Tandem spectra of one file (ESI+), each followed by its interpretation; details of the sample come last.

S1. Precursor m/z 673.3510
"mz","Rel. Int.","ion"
"584.3036","9","C25H42N7O9+ (loss of C3H7NO2)"
"567.2748","6",""
"486.2340","8",""
"485.2345","34",""
"468.2102","10",""
"457.2386","7",""
"440.2125","16",""
"387.1704","17",""
"386.1659","63",""
"359.1727","7",""
"358.1701","31",""
"341.1442","17",""
"288.0980","12",""
"287.0965","100",""
"269.0842","9",""
"259.1017","8",""
"199.1427","8","C10H19N2O2+"
"173.0539","12",""
"172.0709","4","C6H10N3O3+"
"171.1475","8","C9H19N2O+"
"87.0535","7","C3H7N2O+"
What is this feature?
Best ion formula, uncertain: C28H49N8O11+. It comes off at 151 s.
Structure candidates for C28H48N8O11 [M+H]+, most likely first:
  CC(NC(=O)C(NC(=O)C(NC(=O)C(NC(=O)C(CC(N)=O)NC(=O)CNC(=O)C(N)CC(=O)O)C(C)C)C(C)C)C(C)C)C(=O)O (in silico): 0.15
  not listed: 0.85

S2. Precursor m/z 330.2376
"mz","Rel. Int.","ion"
"310.1073","5",""
"279.0789","6",""
"250.0862","6",""
"231.1675","29","C11H23N2O3+ (loss of C5H9NO)"
"213.1593","10","C11H21N2O2+ (loss of C5H11NO2)"
"185.1622","70","C10H21N2O+ (loss of C6H11NO3)"
"180.1478","10","C10H18N3+ (loss of C6H14O4)"
"170.0602","5","C11H8NO+ (loss of C5H24N2O3)"
"166.1213","14","C10H16NO+ (loss of C6H16N2O3)"
"144.0784","5","C10H10N+ (loss of C6H22N2O4)"
"132.0641","11","C5H10NO3+ (loss of C11H22N2O)"
"129.1001","5","C6H13N2O+"
"120.0767","6","C3H10N3O2+"
"118.0834","8",""
"117.0542","5","C5H9O3+"
"110.0705","8","C5H8N3+"
"86.0945","100","C5H12N+"
"73.0811","6",""
"72.0792","29","C4H10N+"
"70.0623","8",""
Which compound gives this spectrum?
Ion C16H32N3O4+, likely [M+H]+ of C16H31N3O4; structure open. It comes off at 161 s.
Structure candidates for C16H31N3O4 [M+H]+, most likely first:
  Leu-Val-Val, CC(C)CC(N)C(=O)NC(C(=O)NC(C(=O)O)C(C)C)C(C)C: 0.11
  Ile-Val-Val, CCC(C)C(N)C(=O)NC(C(=O)NC(C(=O)O)C(C)C)C(C)C: 0.05
  Val-Ile-Val, CCC(C)C(NC(=O)C(N)C(C)C)C(=O)NC(C(=O)O)C(C)C: 0.05
  Val-Leu-Val, CC(C)CC(NC(=O)C(N)C(C)C)C(=O)NC(C(=O)O)C(C)C: 0.03
  not listed: 0.76

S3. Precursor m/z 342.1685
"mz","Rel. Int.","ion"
"342.1684","42","precursor"
"299.1254","15","C18H19O4+ (loss of C2H5N)"
"298.1135","17",""
"297.1101","100","C18H17O4+ (loss of C2H7N)"
"284.0988","8",""
"283.0920","9",""
"282.0872","44",""
"279.0995","4","C18H15O3+ (loss of C2H9NO)"
"267.0960","5",""
"267.0650","5",""
"266.0876","14",""
"265.0840","95","C17H13O3+ (loss of C3H11NO)"
"247.0736","5","C17H11O2+ (loss of C3H13NO2)"
"237.0890","34","C16H13O2+ (loss of C4H11NO2)"
"236.0793","6",""
"235.0747","10",""
"233.0585","5",""
"222.0653","16",""
"219.0780","11",""
"209.0941","11","C15H13O+ (loss of C5H11NO3)"
"207.0787","8","C15H11O+ (loss of C5H13NO3)"
"191.0834","13","C15H11+ (loss of C5H13NO4)"
Identity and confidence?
Composition C20H24NO4+; not identified further. Likely class: Aporphines. It comes off at 169 s.
Structure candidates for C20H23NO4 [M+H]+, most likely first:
  Magnoflorine, COc1cc2c3c(c1[O-])-c1c(ccc(OC)c1O)CC3[N+](C)(C)CC2: 0.30
  not listed: 0.70

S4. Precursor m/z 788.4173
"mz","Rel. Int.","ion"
"788.4161","100","precursor"
"771.3996","9",""
"770.4068","26","C33H56N9O12+ (loss of H2O)"
"669.3583","15",""
"474.2353","10",""
"473.2342","28",""
"455.2241","25",""
"438.2005","14",""
"437.2118","18",""
"420.1879","18",""
"403.2177","21",""
"368.1891","10",""
"317.1875","15",""
"316.1855","96",""
"299.1699","36",""
"298.1741","11",""
"284.1583","9",""
"282.1415","18",""
"254.1484","11","C12H20N3O3+"
"197.1263","36",""
"186.0850","16",""
"169.1312","29","C9H17N2O+"
What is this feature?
Best ion formula, uncertain: C33H58N9O13+. It comes off at 170 s.

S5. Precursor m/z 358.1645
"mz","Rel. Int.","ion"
"358.1631","100","precursor"
"340.1511","16","C20H22NO4+ (loss of H2O)"
"291.1011","14","C19H15O3+ (loss of CH9NO2)"
"278.0939","9",""
"253.0875","9",""
"222.1081","24",""
"206.1129","19",""
"205.1066","57","C9H17O5+ (loss of C11H7N)"
"204.0989","76","C12H14NO2+ (loss of C8H10O3)"
"200.1361","30",""
"194.1165","10","C11H16NO2+ (loss of C9H8O3)"
"191.0869","14",""
"190.0829","40","C11H12NO2+ (loss of C9H12O3)"
"183.1094","13",""
"165.0907","28","C10H13O2+ (loss of C10H11NO3)"
"155.1155","26",""
"151.0727","10","C9H11O2+"
"150.0655","9",""
"141.1000","22",""
"136.0724","13",""
"135.0414","14","C8H7O2+"
"86.0943","27","C5H12N+"
Identity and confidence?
Best ion formula, uncertain: C20H24NO5+. It comes off at 170 s.

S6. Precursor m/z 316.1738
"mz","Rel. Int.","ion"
"262.1420","11","C15H20NO3+ (loss of 3 H2O)"
"221.1349","4",""
"220.1314","22","C13H18NO2+ (loss of C2H8O4)"
"197.1346","11",""
"196.1310","100","C11H18NO2+ (loss of C4H8O4)"
"167.1244","6",""
"166.1203","50","C10H16NO+ (loss of C5H10O5)"
"154.1207","36","C9H16NO+ (loss of C6H10O5)"
"138.1260","7","C9H16N+ (loss of C6H10O6)"
"137.0936","4","C9H13O+ (loss of C6H13NO5)"
"97.0265","4","C5H5O2+"
What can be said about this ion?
Ion C15H26NO6+, likely [M+H]+ of C15H25NO6; structure open. It comes off at 171 s.

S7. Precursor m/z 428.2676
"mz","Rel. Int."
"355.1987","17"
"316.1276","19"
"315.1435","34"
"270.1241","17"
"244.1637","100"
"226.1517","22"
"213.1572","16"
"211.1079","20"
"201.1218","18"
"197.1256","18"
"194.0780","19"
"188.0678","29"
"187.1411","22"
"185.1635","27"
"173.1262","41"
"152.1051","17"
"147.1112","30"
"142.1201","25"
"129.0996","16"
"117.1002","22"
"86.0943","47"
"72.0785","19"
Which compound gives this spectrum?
Low-mass fragments fit 117.1002 C5H13N2O+, 86.0943 C5H12N+, 72.0785 C4H10N+. Often a marker: 86.0943 (leucine or isoleucine immonium); isomers are possible. It comes off at 174 s.

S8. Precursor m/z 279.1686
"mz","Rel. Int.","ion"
"121.0809","9",""
"120.0785","100","C8H10N+ (loss of C7H13NO3)"
"103.0522","13","C8H7+ (loss of C7H16N2O3)"
"86.0945","10","C5H12N+ (loss of C10H11NO3)"
Best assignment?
[M+H]+ of C15H22N2O3; a weak lead is 2-[[(2S)-2-amino-3-phenylpropanoyl]amino]hexanoic acid, CCCCC(NC(=O)C(N)Cc1ccccc1)C(=O)O or something close to it. Likely class: Carboxylic acids and derivatives. This scan alone may not settle the call. It comes off at 176 s.

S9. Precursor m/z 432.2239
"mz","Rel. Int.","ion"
"288.1321","23","C15H18N3O3+ (loss of C6H12N2O2)"
"270.1201","51",""
"211.1072","18","C10H15N2O3+"
"193.0824","51",""
"188.0704","21","C11H10NO2+"
"187.0832","34",""
"183.0639","33",""
"177.1096","18",""
"170.0583","19","C11H8NO+"
"159.0883","68",""
"157.0579","43",""
"139.0471","26",""
"133.0828","100",""
"132.0773","17",""
"130.0618","23",""
"129.0994","26",""
"120.0780","22",""
"117.0998","22",""
"110.0691","22","C5H8N3+"
"107.0478","35","C7H7O+"
"89.0580","79",""
"86.0934","36",""
What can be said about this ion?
[M+H]+ of C21H29N5O5; a weak lead is CC(C)C(N)C(=O)NC(CCC(N)=O)C(=O)NC(Cc1c[nH]c2ccccc12)C(=O)O or something close to it. This scan alone may not settle the call. It comes off at 176 s.
Structure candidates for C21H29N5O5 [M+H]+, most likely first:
  CC(C)C(N)C(=O)NC(CCC(N)=O)C(=O)NC(Cc1c[nH]c2ccccc12)C(=O)O: 0.70
  not listed: 0.30

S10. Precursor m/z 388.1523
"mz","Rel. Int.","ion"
"388.1518","26","precursor"
"177.0822","10",""
"176.0796","100","C9H10N3O+"
"149.0512","4",""
"148.0845","12","C8H10N3+"
"148.0482","49","C7H6N3O+"
Identity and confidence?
[M+H]+ of C19H22ClN5O2; best candidate, uncertain: 4'-hydroxytrazodone, O=c1n(CCCN2CCN(c3ccc(O)c(Cl)c3)CC2)nc2ccccn12. Likely class: Diazinanes. It comes off at 177 s.
Structure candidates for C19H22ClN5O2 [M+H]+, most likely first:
  4'-hydroxytrazodone, O=c1n(CCCN2CCN(c3ccc(O)c(Cl)c3)CC2)nc2ccccn12: 0.63
  O=c1n(CCC[N+]2([O-])CCN(c3cccc(Cl)c3)CC2)nc2ccccn12: 0.04
  not listed: 0.33

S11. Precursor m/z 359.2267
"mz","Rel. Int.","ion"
"357.2002","10",""
"303.1665","16","C12H23N4O5+ (loss of C4H8)"
"262.1419","12","C15H20NO3+ (loss of CH11N3O2)"
"261.1573","10","C15H21N2O2+ (loss of CH10N2O3)"
"209.1644","11","C12H21N2O+ (loss of C4H10N2O4)"
"204.0841","12","C8H14NO5+ (loss of C8H17N3)"
"201.1226","11","C9H17N2O3+ (loss of C7H14N2O2)"
"200.1372","20","C9H18N3O2+ (loss of C7H13NO3)"
"196.1481","10",""
"195.1471","65","C11H19N2O+ (loss of C5H12N2O4)"
"183.1112","13","C9H15N2O2+ (loss of C7H16N2O3)"
"168.0635","17","C8H10NO3+ (loss of C8H21N3O2)"
"166.1217","16","C10H16NO+ (loss of C6H15N3O4)"
"156.0739","11","C6H10N3O2+"
"155.1179","22","C8H15N2O+"
"154.1206","100","C9H16NO+"
"138.0525","15",""
"132.0808","9","C9H10N+"
"126.0532","71","C6H8NO2+"
"110.0711","11","C5H8N3+"
"86.0935","16",""
"84.0421","11",""
What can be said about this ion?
[M+H]+ of C16H30N4O5; a weak lead is Asn-Ile-Leu, CCC(C)C(NC(=O)C(N)CC(N)=O)C(=O)NC(CC(C)C)C(=O)O or something close to it. This scan alone may not settle the call. It comes off at 178 s.

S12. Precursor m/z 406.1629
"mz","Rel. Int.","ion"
"406.1626","38","precursor"
"211.0876","11",""
"210.0849","100","C9H12N3O3+ (loss of C10H13ClN2)"
"192.0742","4","C9H10N3O2+"
"182.0538","40","C7H8N3O3+"
Best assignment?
Ion C19H25ClN5O3+, likely [M+H]+ of C19H24ClN5O3; structure open. Likely class: Diazinanes. This scan alone may not settle the call. It comes off at 186 s.
Structure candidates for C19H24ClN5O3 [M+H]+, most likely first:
  O=c1n(CCCN2CCN(c3cccc(Cl)c3)CC2)nc2n1C=CC(O)C2O: 0.22
  not listed: 0.78

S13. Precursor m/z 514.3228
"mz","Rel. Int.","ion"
"310.2088","5",""
"300.1898","7","C14H26N3O4+"
"215.1373","7","C10H19N2O3+"
"197.1262","22","C10H17N2O2+"
"188.1086","11",""
"187.1424","8","C9H19N2O2+"
"187.1055","100","C8H15N2O3+"
"86.0942","13","C5H12N+"
"70.0632","6","C4H8N+"
Which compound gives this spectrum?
Best ion formula, uncertain: C24H44N5O7+. It comes off at 192 s.

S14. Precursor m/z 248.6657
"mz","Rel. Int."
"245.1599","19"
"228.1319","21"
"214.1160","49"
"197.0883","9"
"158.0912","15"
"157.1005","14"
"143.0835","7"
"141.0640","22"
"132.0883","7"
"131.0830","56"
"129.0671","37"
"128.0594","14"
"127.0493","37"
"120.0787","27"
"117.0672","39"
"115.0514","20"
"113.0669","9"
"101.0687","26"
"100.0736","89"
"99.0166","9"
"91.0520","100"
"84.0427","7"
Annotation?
No annotation. It comes off at 192 s.

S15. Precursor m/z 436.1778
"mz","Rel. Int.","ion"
"419.1964","24",""
"363.1091","20",""
"362.1043","100","C18H20NO5S+ (loss of C4H10O)"
"349.1243","15",""
"348.1226","60","C18H22NO4S+ (loss of C4H8O2)"
"344.0932","19",""
"302.0839","28","C16H16NO3S+ (loss of C6H14O3)"
"291.0638","19","C15H15O4S+ (loss of C7H15NO2)"
"265.0829","20",""
"203.0918","12",""
"187.1047","9",""
"182.0567","14",""
"181.0527","84","C6H13O4S+"
"180.0458","67","C9H10NOS+"
"166.0566","13",""
"165.0530","73","C9H9O3+"
"152.0503","20","C8H10NS+"
"150.0883","17","C9H12NO+"
"149.0814","12","C6H13O4+"
"147.0652","22","C6H11O4+"
"146.0594","11","C9H8NO+"
"86.0956","9","C5H12N+"
Best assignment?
Best ion formula, uncertain: C22H30NO6S+. It comes off at 194 s.

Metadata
Source: Homo sapiens
Mass spectrometer: maXis
Preparation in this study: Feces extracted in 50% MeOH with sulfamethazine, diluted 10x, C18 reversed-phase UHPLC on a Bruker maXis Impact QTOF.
Sample: clinical group: HIV infection with opioid and methamphetamine addiction; extract: 50% methanol; treatment: no buffer; material: feces; method: C18 RP-UHPLC, Bruker maXis Impact
Dataset: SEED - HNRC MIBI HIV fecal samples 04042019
